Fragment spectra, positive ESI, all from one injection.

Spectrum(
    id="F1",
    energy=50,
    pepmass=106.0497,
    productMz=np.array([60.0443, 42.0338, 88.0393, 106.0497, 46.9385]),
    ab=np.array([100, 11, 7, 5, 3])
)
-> Likely SERINE, NC(CO)C(=O)O (C3H7NO3, [M+H]+). Class: Carboxylic acids and derivatives. Eluted at 1177 s.
Annotated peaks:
- 106.0497 precursor
- 88.0393 C3H6NO2+ (H2O lost)
- 60.0443 C2H6NO+ (CH2O2 lost)
- 42.0338 C2H4N+ (CH2O2 + H2O lost)
Ranked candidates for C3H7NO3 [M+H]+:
- 72% SERINE, NC(CO)C(=O)O
- 28% something else

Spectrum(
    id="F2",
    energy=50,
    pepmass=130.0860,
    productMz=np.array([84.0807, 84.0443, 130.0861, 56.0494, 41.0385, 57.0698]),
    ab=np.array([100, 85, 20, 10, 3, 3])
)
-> [M+H]+ of C6H11NO2; best candidate, uncertain: Pipecolic acid, O=C(O)C1CCCCN1. The spectrum may be mixed. Eluted at 1177 s.
Annotated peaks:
- 130.0861 precursor
- 84.0807 C5H10N+ (CH2O2 lost)
- 84.0443 C4H6NO+ (C2H6O lost)
- 56.0494 C3H6N+ (C3H6O2 lost)
Ranked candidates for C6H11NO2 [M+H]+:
- 70% Pipecolic acid, O=C(O)C1CCCCN1
- 30% something else

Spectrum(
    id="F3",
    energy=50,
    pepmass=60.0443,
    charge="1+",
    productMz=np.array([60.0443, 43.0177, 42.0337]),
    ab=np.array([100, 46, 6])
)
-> The ion is C2H6NO+. Possibly formed in the source. Eluted at 1174 s.
Annotated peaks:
- 60.0443 precursor
- 43.0177 C2H3O+ (NH3 lost)
- 42.0337 C2H4N+ (H2O lost)

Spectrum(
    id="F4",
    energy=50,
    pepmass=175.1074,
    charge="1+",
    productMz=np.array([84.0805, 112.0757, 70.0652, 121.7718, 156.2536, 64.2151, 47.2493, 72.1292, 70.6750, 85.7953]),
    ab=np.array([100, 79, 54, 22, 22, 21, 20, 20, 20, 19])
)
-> The ion is C7H15N2O3+. Class: Carboxylic acids and derivatives. Eluted at 1177 s.
Annotated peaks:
- 112.0757 C6H10NO+ (CH5NO2 lost)
- 84.0805 C5H10N+ (C2H5NO3 lost)
- 70.0652 C4H8N+ (C3H7NO3 lost)
Ranked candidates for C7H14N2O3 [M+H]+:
- 20% N-epsilon-Formyl-L-lysine, NC(CCCCNC=O)C(=O)O
- 80% something else

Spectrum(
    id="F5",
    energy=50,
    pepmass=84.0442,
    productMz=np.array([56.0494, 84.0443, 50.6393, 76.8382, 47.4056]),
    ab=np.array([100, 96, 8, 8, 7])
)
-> Ion C4H6NO+, likely [M+H]+ of C4H5NO; structure open. This scan alone may not settle the call. The spectrum may be mixed. Eluted at 1175 s.
Annotated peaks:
- 84.0443 precursor
- 56.0494 C3H6N+ (CO lost)

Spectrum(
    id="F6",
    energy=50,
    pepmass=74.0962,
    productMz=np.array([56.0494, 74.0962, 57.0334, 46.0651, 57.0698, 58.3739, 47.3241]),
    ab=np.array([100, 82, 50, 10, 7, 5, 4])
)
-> Ion formula probably C4H12N+. The spectrum may be mixed. Eluted at 1178 s.

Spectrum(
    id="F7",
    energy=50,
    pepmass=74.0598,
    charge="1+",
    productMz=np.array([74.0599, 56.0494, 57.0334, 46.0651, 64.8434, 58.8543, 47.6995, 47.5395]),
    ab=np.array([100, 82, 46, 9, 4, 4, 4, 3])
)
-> Ion C3H8NO+, likely [M+H]+ of C3H7NO; structure open. Eluted at 1176 s.
Annotated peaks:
- 74.0599 precursor
- 57.0334 C3H5O+ (NH3 lost)
- 56.0494 C3H6N+ (H2O lost)
- 46.0651 C2H8N+ (CO lost)
Ranked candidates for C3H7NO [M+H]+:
- 39% Aminoacetone, CC(=O)CN
- 9% Propanamide, CCC(N)=O
- 3% 2-aminoprop-2-en-1-ol, C=C(N)CO
- 49% something else

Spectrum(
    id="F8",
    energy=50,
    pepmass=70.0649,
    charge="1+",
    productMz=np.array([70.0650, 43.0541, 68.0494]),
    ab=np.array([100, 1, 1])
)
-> The ion is C4H8N+. Possibly formed in the source. Eluted at 1175 s.
Annotated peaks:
- 70.0650 precursor
- 43.0541 C3H7+ (HCN lost)

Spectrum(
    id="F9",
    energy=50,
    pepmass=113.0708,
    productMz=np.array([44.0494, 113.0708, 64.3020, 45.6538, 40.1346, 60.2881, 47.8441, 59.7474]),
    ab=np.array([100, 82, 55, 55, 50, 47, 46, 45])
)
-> The ion is C5H9N2O+. This scan alone may not settle the call. Much of the strong signal is not assigned to this ion. Eluted at 1174 s.

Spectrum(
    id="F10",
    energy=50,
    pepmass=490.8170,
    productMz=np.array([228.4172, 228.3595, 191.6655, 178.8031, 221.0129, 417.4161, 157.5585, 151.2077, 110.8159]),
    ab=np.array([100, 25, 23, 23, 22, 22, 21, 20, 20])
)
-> Likely inorganic or metal-containing ion. This scan alone may not settle the call. Eluted at 1174 s.

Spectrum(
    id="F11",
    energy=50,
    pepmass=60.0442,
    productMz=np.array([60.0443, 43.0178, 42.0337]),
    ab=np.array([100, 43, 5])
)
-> The ion is C2H6NO+. Possibly formed in the source. Eluted at 1179 s.
Annotated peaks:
- 60.0443 precursor
- 43.0178 C2H3O+ (NH3 lost)
- 42.0337 C2H4N+ (H2O lost)

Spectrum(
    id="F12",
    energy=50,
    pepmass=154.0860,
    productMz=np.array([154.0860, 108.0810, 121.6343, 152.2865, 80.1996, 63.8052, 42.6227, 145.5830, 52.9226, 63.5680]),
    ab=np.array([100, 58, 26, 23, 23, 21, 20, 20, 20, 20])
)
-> The ion is C8H12NO2+. This scan alone may not settle the call. Much of the strong signal is not assigned to this ion. Eluted at 1175 s.

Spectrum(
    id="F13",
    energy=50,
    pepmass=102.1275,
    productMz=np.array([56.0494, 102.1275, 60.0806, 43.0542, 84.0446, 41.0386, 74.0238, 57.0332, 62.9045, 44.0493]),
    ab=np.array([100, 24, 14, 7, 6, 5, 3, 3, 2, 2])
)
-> Ion C6H16N+, likely [M+H]+ of C6H15N; structure open. The spectrum may be mixed. Eluted at 1176 s.

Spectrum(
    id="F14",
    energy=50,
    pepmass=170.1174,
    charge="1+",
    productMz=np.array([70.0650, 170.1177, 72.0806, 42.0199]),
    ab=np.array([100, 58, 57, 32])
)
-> Ion C9H16NO2+, likely [M+H]+ of C9H15NO2; structure open. Eluted at 1174 s.
Annotated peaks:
- 170.1177 precursor
- 72.0806 C4H10N+ (C5H6O2 lost)
- 70.0650 C4H8N+ (C5H8O2 lost)

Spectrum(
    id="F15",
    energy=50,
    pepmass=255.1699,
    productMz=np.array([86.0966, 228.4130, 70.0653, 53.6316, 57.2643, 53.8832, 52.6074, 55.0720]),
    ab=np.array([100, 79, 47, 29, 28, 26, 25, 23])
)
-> Ion formula probably C13H23N2O3+. Much of the strong signal is not assigned to this ion. Eluted at 1177 s.

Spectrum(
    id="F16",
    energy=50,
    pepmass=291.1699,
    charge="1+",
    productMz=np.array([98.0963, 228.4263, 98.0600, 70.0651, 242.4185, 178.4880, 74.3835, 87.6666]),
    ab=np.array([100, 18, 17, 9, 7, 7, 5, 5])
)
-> Tentatively ethyl piperidinoacetylaminobenzoate, CCOC(=O)c1ccc(NC(=O)CN2CCCCC2)cc1 or a related isomer (C16H22N2O3, [M+H]+). Eluted at 1173 s.
Annotated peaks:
- 98.0963 C6H12N+ (C10H11NO3 lost)
- 98.0600 C5H8NO+ (C11H15NO2 lost)
- 70.0651 C4H8N+
Ranked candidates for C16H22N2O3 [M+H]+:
- 42% ethyl piperidinoacetylaminobenzoate, CCOC(=O)c1ccc(NC(=O)CN2CCCCC2)cc1
- 5% CN1CCCCC1C(=O)NC(Cc1ccccc1)C(=O)O
- 53% something else

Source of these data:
Species: Escherichia coli
MS platform: Thermo Orbitrap Exploris 240
Run details: material: culture supernatant; dose: 4x MIC; time: 0 h; strain: clinical isolate
Data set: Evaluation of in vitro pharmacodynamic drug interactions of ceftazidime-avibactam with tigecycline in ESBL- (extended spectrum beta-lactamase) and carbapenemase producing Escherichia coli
